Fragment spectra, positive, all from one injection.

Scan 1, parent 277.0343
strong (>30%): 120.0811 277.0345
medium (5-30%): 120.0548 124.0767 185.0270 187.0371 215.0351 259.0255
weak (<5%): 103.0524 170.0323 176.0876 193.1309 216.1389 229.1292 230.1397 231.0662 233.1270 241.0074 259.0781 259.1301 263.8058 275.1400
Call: Low-mass fragments fit 120.0548 C6H6N3+. No formula scored well. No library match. tR 147 s.

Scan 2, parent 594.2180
strong (>30%): 146.0604 [C9H8NO+]
medium (5-30%): 109.0681 128.0482 [C9H6N+] 129.0688 [C10H9+] 137.1003 147.0624 161.0960 [C11H13O+] 165.0892 190.0490 [C10H8NO3+] 207.1021 [C12H15O3+] 208.0621 257.0837 344.1705 [C16H26NO7+] 475.7283
weak (<5%): 107.0525 152.9650 184.0646 188.0685 209.0648 211.0703 343.1599 [C13H27O10+] 536.0402
Call: Best ion formula, uncertain: C28H36NO13+. tR 159 s.
Ranked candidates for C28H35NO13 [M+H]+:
CC(=CC=CCC(C)C(O)CC(=O)O)C(=O)OCC1OC(OC2(C(=O)O)CC(=O)Nc3ccccc32)C(O)C(O)C1O: 22%
other: 78%

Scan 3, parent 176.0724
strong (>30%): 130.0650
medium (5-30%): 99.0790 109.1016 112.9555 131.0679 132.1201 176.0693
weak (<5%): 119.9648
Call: Low-mass fragments fit 130.0650 C9H8N+. No formula scored well. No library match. tR 160 s.

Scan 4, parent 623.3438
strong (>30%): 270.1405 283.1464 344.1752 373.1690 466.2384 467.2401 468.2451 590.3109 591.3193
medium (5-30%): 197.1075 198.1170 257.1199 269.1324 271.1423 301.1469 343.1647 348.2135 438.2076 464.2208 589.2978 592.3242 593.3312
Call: Precursor loses CH2O to 593.3312, CH4O to 591.3193. No formula scored well. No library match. tR 168 s.

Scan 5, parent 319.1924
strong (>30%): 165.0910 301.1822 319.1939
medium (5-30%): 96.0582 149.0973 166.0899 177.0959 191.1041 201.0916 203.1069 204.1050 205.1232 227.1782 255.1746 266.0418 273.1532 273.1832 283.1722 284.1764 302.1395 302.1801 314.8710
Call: Precursor loses H2O to 301.1822, 2 H2O to 283.1722, CH2O2 + H2O to 255.1746. No formula scored well. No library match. tR 208 s.

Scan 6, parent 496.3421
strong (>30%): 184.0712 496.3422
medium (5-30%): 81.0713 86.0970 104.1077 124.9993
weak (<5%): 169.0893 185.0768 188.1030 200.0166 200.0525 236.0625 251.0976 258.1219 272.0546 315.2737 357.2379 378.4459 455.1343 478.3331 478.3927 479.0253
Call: Composition C24H51NO7P+; not identified further. This scan alone may not settle the call. tR 286 s.
